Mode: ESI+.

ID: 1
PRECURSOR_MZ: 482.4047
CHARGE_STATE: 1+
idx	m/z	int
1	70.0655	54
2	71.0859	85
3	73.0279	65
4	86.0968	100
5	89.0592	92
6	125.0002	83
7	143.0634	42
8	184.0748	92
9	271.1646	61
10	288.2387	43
By mass alone: 89.0592 C4H9O2+, 86.0968 C5H12N+, 73.0279 C3H5O2+, 71.0859 C5H11+, 70.0655 C4H8N+. Possible markers: 89.0592 (polyethylene glycol unit), 70.0655 (proline immonium). Observed at 5.4 min.

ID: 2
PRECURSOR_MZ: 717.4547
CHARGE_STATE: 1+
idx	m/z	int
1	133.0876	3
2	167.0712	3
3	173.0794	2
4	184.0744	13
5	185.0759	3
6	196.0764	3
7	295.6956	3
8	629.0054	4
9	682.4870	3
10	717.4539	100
Unknown. Observed at 5.8 min.

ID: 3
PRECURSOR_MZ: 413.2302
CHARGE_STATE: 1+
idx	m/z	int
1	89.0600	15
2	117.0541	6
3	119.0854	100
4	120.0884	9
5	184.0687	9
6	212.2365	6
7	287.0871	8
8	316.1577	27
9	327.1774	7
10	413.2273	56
Ion formula probably C23H34NaO5+. This scan alone may not settle the call. Confidence 0.78. Observed at 5.8 min.
Possible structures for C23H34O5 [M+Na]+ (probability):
ALFADOLONE (aDOLONE) ACETATE, BP STANDARD, CC(=O)OCC(=O)C1CCC2C3CCC4CC(O)CCC4(C)C3C(=O)CC12C 15%
not listed 85%
Annotated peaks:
117.0541 = C5H9O3+
119.0854 = C9H11+
413.2273 = C23H34NaO5+ (precursor)

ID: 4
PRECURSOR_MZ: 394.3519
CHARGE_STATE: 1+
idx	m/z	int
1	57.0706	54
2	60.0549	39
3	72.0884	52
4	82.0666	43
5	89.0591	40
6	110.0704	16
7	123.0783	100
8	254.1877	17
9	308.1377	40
Ion formula probably C21H48NO5+. This scan alone may not settle the call. Much of the strong signal is not assigned to this ion. Observed at 5.8 min.

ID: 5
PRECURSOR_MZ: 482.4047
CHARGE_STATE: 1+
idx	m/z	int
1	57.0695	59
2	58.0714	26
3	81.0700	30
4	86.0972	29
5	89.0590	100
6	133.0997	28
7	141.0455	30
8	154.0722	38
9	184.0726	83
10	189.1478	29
By mass alone: 89.0590 C4H9O2+, 86.0972 C5H12N+, 81.0700 C6H9+, 57.0695 C4H9+. Possible markers: 89.0590 (polyethylene glycol unit). Observed at 5.7 min.

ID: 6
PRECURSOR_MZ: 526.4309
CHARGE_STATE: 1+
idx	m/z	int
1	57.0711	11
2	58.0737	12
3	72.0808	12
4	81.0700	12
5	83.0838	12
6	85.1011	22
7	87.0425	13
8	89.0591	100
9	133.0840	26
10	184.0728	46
By mass alone: 89.0591 C4H9O2+, 85.1011 C6H13+, 81.0700 C6H9+, 72.0808 C4H10N+. Possible markers: 89.0591 (polyethylene glycol unit). Observed at 5.4 min.

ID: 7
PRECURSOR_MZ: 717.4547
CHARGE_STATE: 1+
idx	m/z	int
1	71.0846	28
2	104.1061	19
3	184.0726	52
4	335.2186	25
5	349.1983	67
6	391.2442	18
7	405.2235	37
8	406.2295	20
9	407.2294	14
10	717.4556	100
By mass alone: 104.1061 C5H14NO+, 71.0846 C5H11+. Possible markers: 104.1061 (choline). Observed at 5.7 min.

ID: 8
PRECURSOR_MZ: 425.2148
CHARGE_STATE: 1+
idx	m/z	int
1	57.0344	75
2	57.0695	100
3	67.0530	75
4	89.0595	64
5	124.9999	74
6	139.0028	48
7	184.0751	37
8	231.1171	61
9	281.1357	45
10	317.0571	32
By mass alone: 89.0595 C4H9O2+, 57.0695 C4H9+. Possible markers: 89.0595 (polyethylene glycol unit). Observed at 5.5 min.

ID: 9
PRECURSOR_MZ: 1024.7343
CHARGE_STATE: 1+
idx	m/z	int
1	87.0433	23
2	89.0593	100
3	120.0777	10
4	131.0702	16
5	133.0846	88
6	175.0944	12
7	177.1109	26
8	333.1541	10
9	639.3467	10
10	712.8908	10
Ion C50H106NO19+, likely [M+NH4]+ of C50H102O19; structure open. Confidence 0.74. Observed at 5.5 min.
Possible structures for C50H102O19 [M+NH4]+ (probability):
CCCCCCCCCCCCCCOCCOCCOCCOCCOCCOCCOCCOCCOCCOCCOCCOCCOCCOCCOCCOCCOCCOCCO 32%
not listed 68%
Annotated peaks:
87.0433 = C4H7O2+
89.0593 = C4H9O2+
131.0702 = C6H11O3+
333.1541 = C15H25O8+

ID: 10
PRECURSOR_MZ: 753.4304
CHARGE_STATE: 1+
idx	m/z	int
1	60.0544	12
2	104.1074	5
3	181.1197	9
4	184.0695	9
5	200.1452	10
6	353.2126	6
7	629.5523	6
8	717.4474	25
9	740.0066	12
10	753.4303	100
By mass alone: 104.1074 C5H14NO+. Possible markers: 104.1074 (choline). Observed at 5.7 min.

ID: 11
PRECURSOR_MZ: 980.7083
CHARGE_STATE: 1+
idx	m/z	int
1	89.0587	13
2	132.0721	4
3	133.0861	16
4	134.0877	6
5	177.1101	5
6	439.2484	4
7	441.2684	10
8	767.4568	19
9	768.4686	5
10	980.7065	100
Ion C48H102NO18+, likely [M+NH4]+ of C48H98O18; structure open. This scan alone may not settle the call. Confidence 0.82. Observed at 5.6 min.
Possible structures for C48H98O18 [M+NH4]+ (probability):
CCCCCCCCCCCCCCOCCOCCOCCOCCOCCOCCOCCOCCOCCOCCOCCOCCOCCOCCOCCOCCOCCO 24%
not listed 76%
Annotated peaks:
89.0587 = C4H9O2+
133.0861 = C6H13O3+
439.2484 = C27H35O5+
441.2684 = C20H41O10+
980.7065 = C48H102NO18+ (precursor)

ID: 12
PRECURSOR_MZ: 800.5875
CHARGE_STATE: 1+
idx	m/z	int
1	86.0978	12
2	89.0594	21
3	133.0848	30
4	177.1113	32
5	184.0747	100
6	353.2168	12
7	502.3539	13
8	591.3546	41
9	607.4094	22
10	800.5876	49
By mass alone: 89.0594 C4H9O2+. Possible markers: 89.0594 (polyethylene glycol unit). Observed at 5.8 min.

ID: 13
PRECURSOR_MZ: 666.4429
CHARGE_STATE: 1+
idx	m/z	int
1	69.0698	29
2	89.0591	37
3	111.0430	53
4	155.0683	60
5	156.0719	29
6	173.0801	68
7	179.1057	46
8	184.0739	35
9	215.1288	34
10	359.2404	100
By mass alone: 89.0591 C4H9O2+, 69.0698 C5H9+. Possible markers: 89.0591 (polyethylene glycol unit). Observed at 5.7 min.

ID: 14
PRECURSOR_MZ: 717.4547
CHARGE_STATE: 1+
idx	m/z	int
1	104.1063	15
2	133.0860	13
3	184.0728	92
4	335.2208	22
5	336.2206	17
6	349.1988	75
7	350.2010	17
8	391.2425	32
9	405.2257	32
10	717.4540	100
By mass alone: 133.0860 C6H13O3+, 104.1063 C5H14NO+. Possible markers: 104.1063 (choline). Observed at 5.7 min.

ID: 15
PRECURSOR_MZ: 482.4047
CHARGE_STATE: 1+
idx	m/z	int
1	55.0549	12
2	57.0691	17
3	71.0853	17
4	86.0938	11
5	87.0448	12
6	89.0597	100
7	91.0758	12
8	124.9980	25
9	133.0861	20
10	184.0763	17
Ion C25H56NO7+, likely [M+NH4]+ of C25H52O7; structure open. This scan alone may not settle the call. Confidence 0.89. Observed at 5.4 min.
Possible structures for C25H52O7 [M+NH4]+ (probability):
CCCCCCCCCCCCCOCCOCCOCCOCCOCCOCCO 34%
not listed 66%
Annotated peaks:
55.0549 = C4H7+
57.0691 = C4H9+
71.0853 = C5H11+
87.0448 = C4H7O2+
91.0758 = C4H11O2+

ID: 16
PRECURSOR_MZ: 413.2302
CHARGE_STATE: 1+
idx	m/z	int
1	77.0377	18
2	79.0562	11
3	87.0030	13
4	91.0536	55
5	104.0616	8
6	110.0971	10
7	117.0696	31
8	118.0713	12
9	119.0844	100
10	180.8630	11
Ion formula probably C23H34NaO5+. Observed at 5.8 min.

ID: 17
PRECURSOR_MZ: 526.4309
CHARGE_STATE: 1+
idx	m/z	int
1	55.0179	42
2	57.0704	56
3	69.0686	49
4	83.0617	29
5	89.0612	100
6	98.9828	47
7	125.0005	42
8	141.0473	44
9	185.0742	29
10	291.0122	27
Ion formula probably C27H60NO8+. This scan alone may not settle the call. Observed at 5.4 min.

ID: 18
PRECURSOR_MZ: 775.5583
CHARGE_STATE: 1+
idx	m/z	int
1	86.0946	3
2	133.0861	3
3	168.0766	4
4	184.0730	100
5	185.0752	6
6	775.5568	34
Ion formula probably C41H80N2O9P+. Confidence 0.59. Observed at 5.5 min.

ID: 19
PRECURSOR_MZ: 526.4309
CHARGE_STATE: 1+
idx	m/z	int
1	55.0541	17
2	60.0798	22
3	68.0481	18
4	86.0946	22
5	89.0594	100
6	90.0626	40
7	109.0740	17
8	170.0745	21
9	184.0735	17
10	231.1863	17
Composition C27H60NO8+; not identified further. This scan alone may not settle the call. Observed at 5.3 min.

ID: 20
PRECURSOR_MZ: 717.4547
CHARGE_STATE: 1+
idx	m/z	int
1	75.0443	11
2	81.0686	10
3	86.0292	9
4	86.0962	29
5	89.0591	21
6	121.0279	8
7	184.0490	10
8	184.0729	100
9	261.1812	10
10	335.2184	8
By mass alone: 89.0591 C4H9O2+, 86.0962 C5H12N+, 75.0443 C3H7O2+. Possible markers: 89.0591 (polyethylene glycol unit). Observed at 5.9 min.

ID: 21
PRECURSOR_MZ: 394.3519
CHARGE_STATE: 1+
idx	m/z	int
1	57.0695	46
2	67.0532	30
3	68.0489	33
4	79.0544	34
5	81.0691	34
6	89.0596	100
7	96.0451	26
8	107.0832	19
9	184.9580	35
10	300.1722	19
Composition C21H48NO5+; not identified further. This scan alone may not settle the call. Confidence 0.95. Observed at 5.8 min.
Annotated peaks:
57.0695 = C4H9+
67.0532 = C5H7+
79.0544 = C6H7+
81.0691 = C6H9+

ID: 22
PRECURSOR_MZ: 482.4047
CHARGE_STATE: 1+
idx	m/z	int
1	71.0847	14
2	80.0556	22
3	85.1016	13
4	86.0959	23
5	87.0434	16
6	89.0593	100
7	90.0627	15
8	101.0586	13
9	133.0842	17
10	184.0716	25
Composition C25H56NO7+; not identified further. Class: Organooxygen compounds. This scan alone may not settle the call. Confidence 0.96. Observed at 5.4 min.
Annotated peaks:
71.0847 = C5H11+
85.1016 = C6H13+
87.0434 = C4H7O2+

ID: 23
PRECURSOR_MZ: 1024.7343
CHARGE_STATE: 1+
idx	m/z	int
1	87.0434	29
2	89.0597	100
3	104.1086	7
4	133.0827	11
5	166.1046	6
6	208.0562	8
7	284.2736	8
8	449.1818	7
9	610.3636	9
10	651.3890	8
Ion C50H106NO19+, likely [M+NH4]+ of C50H102O19; structure open. This scan alone may not settle the call. Confidence 0.75. Observed at 5.5 min.
Possible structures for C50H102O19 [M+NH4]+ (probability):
CCCCCCCCCCCCCCOCCOCCOCCOCCOCCOCCOCCOCCOCCOCCOCCOCCOCCOCCOCCOCCOCCOCCO 24%
not listed 76%
Annotated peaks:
87.0434 = C4H7O2+
89.0597 = C4H9O2+
449.1818 = C23H29O9+

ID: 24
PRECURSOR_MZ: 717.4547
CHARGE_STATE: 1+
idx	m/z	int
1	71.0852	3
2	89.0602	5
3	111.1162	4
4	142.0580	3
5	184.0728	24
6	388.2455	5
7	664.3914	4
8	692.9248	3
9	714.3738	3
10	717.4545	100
By mass alone: 111.1162 C8H15+, 89.0602 C4H9O2+, 71.0852 C5H11+. Possible markers: 89.0602 (polyethylene glycol unit). Observed at 5.7 min.

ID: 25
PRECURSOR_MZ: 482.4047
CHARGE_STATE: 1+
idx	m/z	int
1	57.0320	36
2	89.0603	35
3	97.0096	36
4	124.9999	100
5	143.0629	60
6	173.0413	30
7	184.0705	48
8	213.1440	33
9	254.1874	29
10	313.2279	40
By mass alone: 89.0603 C4H9O2+. Possible markers: 89.0603 (polyethylene glycol unit). Observed at 5.7 min.

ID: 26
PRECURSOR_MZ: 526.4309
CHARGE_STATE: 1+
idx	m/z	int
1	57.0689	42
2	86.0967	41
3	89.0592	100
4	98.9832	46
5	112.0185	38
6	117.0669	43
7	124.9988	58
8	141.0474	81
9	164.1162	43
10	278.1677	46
Composition C27H60NO8+; not identified further. This scan alone may not settle the call. Observed at 5.3 min.

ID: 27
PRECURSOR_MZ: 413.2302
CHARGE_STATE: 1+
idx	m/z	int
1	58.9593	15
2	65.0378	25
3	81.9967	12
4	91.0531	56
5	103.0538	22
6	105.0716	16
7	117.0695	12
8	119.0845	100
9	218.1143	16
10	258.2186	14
Ion formula probably C23H34NaO5+. This scan alone may not settle the call. Confidence 0.78. Observed at 5.8 min.
Possible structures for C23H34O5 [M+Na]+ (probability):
ALFADOLONE (aDOLONE) ACETATE, BP STANDARD, CC(=O)OCC(=O)C1CCC2C3CCC4CC(O)CCC4(C)C3C(=O)CC12C 15%
not listed 85%
Annotated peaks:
65.0378 = C5H5+
103.0538 = C8H7+
117.0695 = C9H9+
119.0845 = C9H11+

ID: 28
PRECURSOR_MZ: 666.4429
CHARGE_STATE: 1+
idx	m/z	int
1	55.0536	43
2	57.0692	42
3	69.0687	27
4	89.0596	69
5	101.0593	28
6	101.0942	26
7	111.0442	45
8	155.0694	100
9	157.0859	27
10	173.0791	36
By mass alone: 157.0859 C8H13O3+, 111.0442 C6H7O2+, 89.0596 C4H9O2+, 57.0692 C4H9+, 55.0536 C4H7+. Possible markers: 89.0596 (polyethylene glycol unit). Observed at 5.8 min.

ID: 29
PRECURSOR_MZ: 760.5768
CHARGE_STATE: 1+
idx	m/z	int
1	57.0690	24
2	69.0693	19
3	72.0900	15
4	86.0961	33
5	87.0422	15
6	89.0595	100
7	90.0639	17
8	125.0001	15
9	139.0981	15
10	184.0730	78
By mass alone: 89.0595 C4H9O2+, 86.0961 C5H12N+, 69.0693 C5H9+, 57.0690 C4H9+. Possible markers: 89.0595 (polyethylene glycol unit). Observed at 5.8 min.

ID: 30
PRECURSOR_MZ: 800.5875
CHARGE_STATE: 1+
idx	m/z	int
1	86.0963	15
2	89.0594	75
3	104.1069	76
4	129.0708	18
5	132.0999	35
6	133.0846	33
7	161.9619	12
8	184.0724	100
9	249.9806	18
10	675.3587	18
By mass alone: 104.1069 C5H14NO+, 89.0594 C4H9O2+, 86.0963 C5H12N+. Possible markers: 104.1069 (choline), 89.0594 (polyethylene glycol unit). Observed at 5.8 min.

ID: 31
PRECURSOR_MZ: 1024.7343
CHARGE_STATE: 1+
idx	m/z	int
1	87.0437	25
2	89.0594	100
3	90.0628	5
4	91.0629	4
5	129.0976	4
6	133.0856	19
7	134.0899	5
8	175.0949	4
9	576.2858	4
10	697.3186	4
Ion C50H106NO19+, likely [M+NH4]+ of C50H102O19; structure open. This scan alone may not settle the call. Confidence 0.75. Observed at 5.5 min.
Possible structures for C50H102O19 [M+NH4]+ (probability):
CCCCCCCCCCCCCCOCCOCCOCCOCCOCCOCCOCCOCCOCCOCCOCCOCCOCCOCCOCCOCCOCCOCCO 24%
not listed 76%
Annotated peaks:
87.0437 = C4H7O2+
89.0594 = C4H9O2+
133.0856 = C6H13O3+

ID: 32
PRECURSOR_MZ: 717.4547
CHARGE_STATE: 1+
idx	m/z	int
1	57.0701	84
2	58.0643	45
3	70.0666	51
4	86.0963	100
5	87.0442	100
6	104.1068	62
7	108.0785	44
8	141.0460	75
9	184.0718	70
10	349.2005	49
By mass alone: 104.1068 C5H14NO+, 87.0442 C4H7O2+, 86.0963 C5H12N+, 58.0643 C3H8N+, 57.0701 C4H9+. Possible markers: 104.1068 (choline). Observed at 5.7 min.

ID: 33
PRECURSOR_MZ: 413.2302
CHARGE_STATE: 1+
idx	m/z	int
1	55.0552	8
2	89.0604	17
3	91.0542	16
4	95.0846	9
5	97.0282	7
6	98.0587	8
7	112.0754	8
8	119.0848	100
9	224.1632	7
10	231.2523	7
Ion formula probably C23H34NaO5+. This scan alone may not settle the call. Confidence 0.78. Observed at 5.8 min.
Possible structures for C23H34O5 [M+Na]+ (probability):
ALFADOLONE (aDOLONE) ACETATE, BP STANDARD, CC(=O)OCC(=O)C1CCC2C3CCC4CC(O)CCC4(C)C3C(=O)CC12C 15%
not listed 85%
Annotated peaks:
55.0552 = C4H7+
91.0542 = C7H7+
95.0846 = C7H11+
97.0282 = C5H5O2+
119.0848 = C9H11+

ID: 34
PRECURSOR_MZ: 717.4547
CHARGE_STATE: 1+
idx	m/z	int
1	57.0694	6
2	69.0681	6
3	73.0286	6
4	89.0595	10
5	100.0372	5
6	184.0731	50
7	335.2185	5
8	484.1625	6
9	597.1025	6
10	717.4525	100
By mass alone: 89.0595 C4H9O2+, 73.0286 C3H5O2+, 57.0694 C4H9+. Possible markers: 89.0595 (polyethylene glycol unit). Observed at 5.8 min.

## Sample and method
Source: Tunicata
MS platform: 6545 Q-TOF LC/MS
Preparation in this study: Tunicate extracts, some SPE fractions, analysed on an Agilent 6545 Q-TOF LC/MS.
Material: tunicate
Method: Agilent 6545 Q-TOF LC/MS
Project: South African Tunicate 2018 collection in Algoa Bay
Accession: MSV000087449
